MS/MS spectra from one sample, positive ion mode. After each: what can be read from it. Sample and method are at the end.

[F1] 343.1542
77.039|58 (C6H5+); 105.034|470 (C7H5O+); 163.076|999 (C10H11O2+); 164.081|116; 182.102|62; 188.890|47; 212.067|48; 212.100|48; 244.001|60; 252.116|56; 298.107|191; 299.114|56; 325.009|73; 341.134|56
Call: Likely Di(propylene glycol) dibenzoate, CC(COCC(C)OC(=O)c1ccccc1)OC(=O)c1ccccc1 or a close isomer (C20H22O5, [M+H]+). Class: Benzene and substituted derivatives. RT = 236 s.
Candidates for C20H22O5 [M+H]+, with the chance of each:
- Di(propylene glycol) dibenzoate, CC(COCC(C)OC(=O)c1ccccc1)OC(=O)c1ccccc1: 0.43
- 2-(2-benzoyloxypropoxy)propyl benzoate, CC(COC(=O)c1ccccc1)OCC(C)OC(=O)c1ccccc1: 0.09
- 3-(3-benzoyloxypropoxy)propyl benzoate, O=C(OCCCOCCCOC(=O)c1ccccc1)c1ccccc1: 0.09
- none of these: 0.39

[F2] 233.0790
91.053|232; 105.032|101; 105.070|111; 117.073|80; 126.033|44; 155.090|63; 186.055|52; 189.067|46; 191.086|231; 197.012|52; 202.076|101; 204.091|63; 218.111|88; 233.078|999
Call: Small ions: 105.070 C8H9+. RT = 203 s

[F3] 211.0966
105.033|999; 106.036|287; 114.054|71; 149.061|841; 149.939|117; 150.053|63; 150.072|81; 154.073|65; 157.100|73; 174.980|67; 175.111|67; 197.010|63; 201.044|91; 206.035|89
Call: The ion is C11H15O4+. This scan alone may not settle the call. RT = 195 s

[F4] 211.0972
77.038|175 (C6H5+); 105.035|382; 106.039|237; 107.001|84; 110.039|116; 116.008|86; 116.966|69; 133.016|69; 143.998|79; 149.059|999 (C9H9O2+ (loss of C2H6O2)); 151.030|81; 157.021|163; 184.023|74; 201.052|106
Call: Ion C11H15O4+, likely [M+H]+ of C11H14O4; structure open. RT = 203 s.
Candidates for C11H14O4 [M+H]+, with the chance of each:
- 2-(2-Hydroxyethoxy)ethyl benzoate, O=C(OCCOCCO)c1ccccc1: 0.38
- none of these: 0.62

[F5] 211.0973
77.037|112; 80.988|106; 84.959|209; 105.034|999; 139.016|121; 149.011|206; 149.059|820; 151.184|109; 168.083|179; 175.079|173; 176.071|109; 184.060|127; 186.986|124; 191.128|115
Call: Ion C11H15O4+, likely [M+H]+ of C11H14O4; structure open. RT = 206 s

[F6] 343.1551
105.034|871 (C7H5O+); 116.946|67; 163.076|999 (C10H11O2+); 165.057|63; 177.006|67; 195.103|69; 224.074|183; 226.033|64; 282.990|63; 290.027|72; 303.070|74; 308.040|71; 323.711|67; 325.031|75
Call: Likely Di(propylene glycol) dibenzoate, CC(COCC(C)OC(=O)c1ccccc1)OC(=O)c1ccccc1 or a close isomer (C20H22O5, [M+H]+). RT = 197 s.
Candidates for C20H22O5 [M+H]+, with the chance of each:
- Di(propylene glycol) dibenzoate, CC(COCC(C)OC(=O)c1ccccc1)OC(=O)c1ccccc1: 0.35
- 2-(2-benzoyloxypropoxy)propyl benzoate, CC(COC(=O)c1ccccc1)OCC(C)OC(=O)c1ccccc1: 0.22
- 3-(3-benzoyloxypropoxy)propyl benzoate, O=C(OCCCOCCCOC(=O)c1ccccc1)c1ccccc1: 0.10
- none of these: 0.33

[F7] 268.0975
106.035|23; 129.068|61; 141.072|26; 156.086|46; 168.078|79; 182.097|49 (C13H12N+ (loss of C3H2O3)); 184.113|941 (C13H14N+ (loss of C3O3)); 185.113|90; 197.013|27; 212.109|258; 213.112|49; 245.074|29; 249.103|31; 268.097|999 (C16H14NO3+ (precursor))
Call: Ion formula probably C16H14NO3+. This scan alone may not settle the call. RT = 234 s.
Candidates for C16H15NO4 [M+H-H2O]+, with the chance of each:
- Coumarin 343, O=C(O)c1cc2cc3c4c(c2oc1=O)CCCN4CCC3: 0.22
- none of these: 0.78

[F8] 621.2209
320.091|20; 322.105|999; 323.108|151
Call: Ion formula probably C34H34N2NaO8+. RT = 235 s

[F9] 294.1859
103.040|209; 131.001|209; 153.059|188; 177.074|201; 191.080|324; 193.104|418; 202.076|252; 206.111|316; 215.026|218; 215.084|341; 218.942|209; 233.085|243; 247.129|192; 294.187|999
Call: Ion formula probably C20H24NO+. Much of the strong signal is not assigned to this ion. RT = 196 s

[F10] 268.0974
136.931|50; 156.081|49 (C11H10N+); 168.083|70; 182.028|41; 183.105|44; 184.113|892 (C13H14N+ (loss of C3O3)); 190.040|45; 212.108|174 (C14H14NO+ (loss of C2O2)); 213.117|42; 214.128|46; 221.039|46; 229.073|41; 255.085|50; 268.098|999 (C16H14NO3+ (precursor))
Call: Ion formula probably C16H14NO3+. Class: Coumarins and derivatives. RT = 235 s.
Candidates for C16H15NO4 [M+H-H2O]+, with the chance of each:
- Coumarin 343, O=C(O)c1cc2cc3c4c(c2oc1=O)CCCN4CCC3: 0.30
- none of these: 0.70

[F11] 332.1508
77.037|31; 105.033|307 (C7H5O+ benzoyl); 115.056|34; 131.006|29; 149.059|999 (C9H9O2+ (piece *CCOC(=O)c1ccccc1)); 150.063|104; 191.018|55; 207.917|33; 211.099|54; 225.006|37; 227.025|31; 254.070|45; 275.102|28; 316.961|30
Call: Likely Diethylene glycol dibenzoate, O=C(OCCOCCOC(=O)c1ccccc1)c1ccccc1 (C18H18O5, [M+NH4]+). This scan alone may not settle the call. RT = 214 s.
Candidates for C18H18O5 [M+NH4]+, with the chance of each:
- Diethylene glycol dibenzoate, O=C(OCCOCCOC(=O)c1ccccc1)c1ccccc1: 0.78
- none of these: 0.22

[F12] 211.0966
85.962|74; 86.092|64; 105.033|632 (C7H5O+); 107.039|58; 124.045|85; 124.077|62; 133.019|99; 142.053|111; 143.003|68; 149.020|91; 149.060|999 (C9H9O2+ (loss of C2H6O2)); 162.003|64; 193.072|76; 211.094|60 (C11H15O4+ (precursor))
Call: Ion C11H15O4+, likely [M+H]+ of C11H14O4; structure open. RT = 225 s.
Candidates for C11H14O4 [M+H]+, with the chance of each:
- 2-(2-Hydroxyethoxy)ethyl benzoate, O=C(OCCOCCO)c1ccccc1: 0.46
- 2-(methoxymethoxy)ethyl benzoate, COCOCCOC(=O)c1ccccc1: 0.25
- none of these: 0.29

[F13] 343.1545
105.033|541 (C7H5O+); 163.075|999 (C10H11O2+); 164.078|63; 167.071|59 (C9H11O3+); 182.061|203; 183.065|50; 196.987|73; 210.053|66; 224.067|64; 254.045|137; 265.255|61; 298.069|56; 312.080|91; 324.084|136
Call: [M+H]+ of C20H22O5; a weak lead is Di(propylene glycol) dibenzoate, CC(COCC(C)OC(=O)c1ccccc1)OC(=O)c1ccccc1 or something close to it. RT = 198 s.
Candidates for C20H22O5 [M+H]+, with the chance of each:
- Di(propylene glycol) dibenzoate, CC(COCC(C)OC(=O)c1ccccc1)OC(=O)c1ccccc1: 0.43
- 2-(2-benzoyloxypropoxy)propyl benzoate, CC(COC(=O)c1ccccc1)OCC(C)OC(=O)c1ccccc1: 0.20
- 3-(3-benzoyloxypropoxy)propyl benzoate, O=C(OCCCOCCCOC(=O)c1ccccc1)c1ccccc1: 0.10
- none of these: 0.27

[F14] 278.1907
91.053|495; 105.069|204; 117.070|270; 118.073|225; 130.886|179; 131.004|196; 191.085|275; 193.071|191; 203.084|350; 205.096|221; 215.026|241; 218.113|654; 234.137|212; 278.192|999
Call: The ion is C20H24N+. Much of the strong signal is not assigned to this ion. RT = 236 s

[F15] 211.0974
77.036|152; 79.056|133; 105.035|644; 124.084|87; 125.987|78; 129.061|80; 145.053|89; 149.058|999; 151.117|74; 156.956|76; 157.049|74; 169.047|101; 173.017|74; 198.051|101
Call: The ion is C11H15O4+. This scan alone may not settle the call. RT = 194 s

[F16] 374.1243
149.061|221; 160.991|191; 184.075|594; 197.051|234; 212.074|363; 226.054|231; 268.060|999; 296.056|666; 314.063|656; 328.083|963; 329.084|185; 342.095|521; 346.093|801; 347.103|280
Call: Losses from the precursor: C2H4 to 346.093, C2H6O to 328.083. RT = 199 s

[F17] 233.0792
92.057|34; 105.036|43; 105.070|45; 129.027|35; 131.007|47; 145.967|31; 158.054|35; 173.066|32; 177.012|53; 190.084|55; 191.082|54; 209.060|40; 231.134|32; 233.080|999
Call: Ion formula probably C11H14NaO4+. This scan alone may not settle the call. RT = 204 s

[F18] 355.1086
108.045|280 (C6H6NO+); 143.060|188 (C9H7N2+); 158.071|169 (C9H8N3+); 167.027|160 (C7H7N2OS+); 185.076|147; 186.065|290 (C10H8N3O+); 211.064|138; 243.091|531 (C9H15N4O2S+); 244.097|133; 259.053|122 (C13H11N2O2S+ (loss of CH8N2O3)); 259.118|999 (C13H15N4O2+ (loss of CH4O3S)); 305.070|429 (C13H13N4O3S+ (loss of CH6O2)); 307.156|133; 323.082|191 (C13H15N4O4S+ (loss of CH4O))
Call: Ion C14H19N4O5S+, likely [M+H]+ of C14H18N4O5S; structure open. This scan alone may not settle the call. RT = 203 s

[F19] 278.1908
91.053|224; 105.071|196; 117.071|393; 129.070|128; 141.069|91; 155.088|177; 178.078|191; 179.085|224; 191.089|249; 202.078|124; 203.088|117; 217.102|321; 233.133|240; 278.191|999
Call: The ion is C20H24N+. RT = 227 s

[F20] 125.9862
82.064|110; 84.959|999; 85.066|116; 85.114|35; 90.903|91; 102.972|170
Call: Reads as inorganic or metal-containing ion. RT = 221 s

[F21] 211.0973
77.040|65; 95.088|83; 105.002|65; 105.032|643; 121.055|63; 123.078|73; 126.999|110; 131.002|86; 149.061|999 (C9H9O2+ (loss of C2H6O2)); 150.066|57; 153.113|54; 164.112|63; 168.980|80; 192.101|57
Call: Ion C11H15O4+, likely [M+H]+ of C11H14O4; structure open. RT = 229 s.
Candidates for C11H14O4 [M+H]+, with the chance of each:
- 2-(2-Hydroxyethoxy)ethyl benzoate, O=C(OCCOCCO)c1ccccc1: 0.29
- 2-(methoxymethoxy)ethyl benzoate, COCOCCOC(=O)c1ccccc1: 0.05
- none of these: 0.66

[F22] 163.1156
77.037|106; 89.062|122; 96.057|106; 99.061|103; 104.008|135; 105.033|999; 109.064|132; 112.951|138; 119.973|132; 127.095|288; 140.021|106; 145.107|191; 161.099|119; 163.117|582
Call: Losses from the precursor: 2 H2O to 127.095. RT = 194 s

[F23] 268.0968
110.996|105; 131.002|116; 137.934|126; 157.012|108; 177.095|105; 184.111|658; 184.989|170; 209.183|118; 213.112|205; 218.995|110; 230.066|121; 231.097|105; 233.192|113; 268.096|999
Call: Ion formula probably C16H14NO3+. RT = 235 s

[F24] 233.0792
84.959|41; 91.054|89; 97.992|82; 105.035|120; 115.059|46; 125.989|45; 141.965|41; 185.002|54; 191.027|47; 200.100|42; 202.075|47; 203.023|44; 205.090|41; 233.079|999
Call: Ion formula probably C11H14NaO4+. This scan alone may not settle the call. RT = 206 s

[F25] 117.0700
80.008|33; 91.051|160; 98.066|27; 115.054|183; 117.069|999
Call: The ion is C9H9+. RT = 201 s

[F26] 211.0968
84.961|82; 105.033|516 (C7H5O+); 106.034|108; 113.108|111; 128.025|104; 131.003|122; 133.933|130; 135.117|94; 147.000|80; 149.059|999 (C9H9O2+ (loss of C2H6O2)); 150.072|115; 168.057|82; 175.146|106; 191.067|120
Call: Ion C11H15O4+, likely [M+H]+ of C11H14O4; structure open. RT = 228 s.
Candidates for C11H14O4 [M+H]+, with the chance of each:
- 2-(2-Hydroxyethoxy)ethyl benzoate, O=C(OCCOCCO)c1ccccc1: 0.46
- 2-(methoxymethoxy)ethyl benzoate, COCOCCOC(=O)c1ccccc1: 0.21
- none of these: 0.33

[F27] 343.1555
105.033|833 (C7H5O+); 163.076|999 (C10H11O2+); 164.075|84; 182.064|137; 196.075|123; 197.012|56; 199.066|92; 210.053|110 (C10H10O5+•); 215.023|63; 225.100|60; 282.078|166; 298.089|59; 308.873|71; 324.089|165
Call: Likely Di(propylene glycol) dibenzoate, CC(COCC(C)OC(=O)c1ccccc1)OC(=O)c1ccccc1 or a close isomer (C20H22O5, [M+H]+). RT = 197 s.
Candidates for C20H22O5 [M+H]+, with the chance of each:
- Di(propylene glycol) dibenzoate, CC(COCC(C)OC(=O)c1ccccc1)OC(=O)c1ccccc1: 0.40
- 2-(2-benzoyloxypropoxy)propyl benzoate, CC(COC(=O)c1ccccc1)OCC(C)OC(=O)c1ccccc1: 0.24
- 3-(3-benzoyloxypropoxy)propyl benzoate, O=C(OCCCOCCCOC(=O)c1ccccc1)c1ccccc1: 0.09
- none of these: 0.27

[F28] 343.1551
77.038|134 (C6H5+); 105.034|826 (C7H5O+); 149.063|83; 163.075|999 (C10H11O2+); 182.060|118; 194.058|97; 196.079|161; 261.003|97; 261.033|85; 280.901|88; 286.920|81; 300.024|99; 324.086|385; 325.095|115
Call: Likely Di(propylene glycol) dibenzoate, CC(COCC(C)OC(=O)c1ccccc1)OC(=O)c1ccccc1 or a close isomer (C20H22O5, [M+H]+). RT = 196 s.
Candidates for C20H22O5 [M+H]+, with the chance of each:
- Di(propylene glycol) dibenzoate, CC(COCC(C)OC(=O)c1ccccc1)OC(=O)c1ccccc1: 0.43
- 3-(3-benzoyloxypropoxy)propyl benzoate, O=C(OCCCOCCCOC(=O)c1ccccc1)c1ccccc1: 0.10
- 3-(2-benzoyloxypropoxy)propyl benzoate, CC(COCCCOC(=O)c1ccccc1)OC(=O)c1ccccc1: 0.10
- 2-(2-benzoyloxypropoxy)propyl benzoate, CC(COC(=O)c1ccccc1)OCC(C)OC(=O)c1ccccc1: 0.09
- none of these: 0.28

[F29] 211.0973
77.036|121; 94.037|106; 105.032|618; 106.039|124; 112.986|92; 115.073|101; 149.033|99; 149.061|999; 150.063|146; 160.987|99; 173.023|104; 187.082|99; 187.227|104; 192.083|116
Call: Ion C11H15O4+, likely [M+H]+ of C11H14O4; structure open. Much of the strong signal is not assigned to this ion. RT = 226 s

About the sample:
Acquired on: maXis
Study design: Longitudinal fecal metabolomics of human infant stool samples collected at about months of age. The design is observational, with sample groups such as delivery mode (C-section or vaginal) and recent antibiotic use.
Run type: pooled QC
Title: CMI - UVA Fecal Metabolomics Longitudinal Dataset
Tags: CMI, GNPS, Fecal, Metabolomics
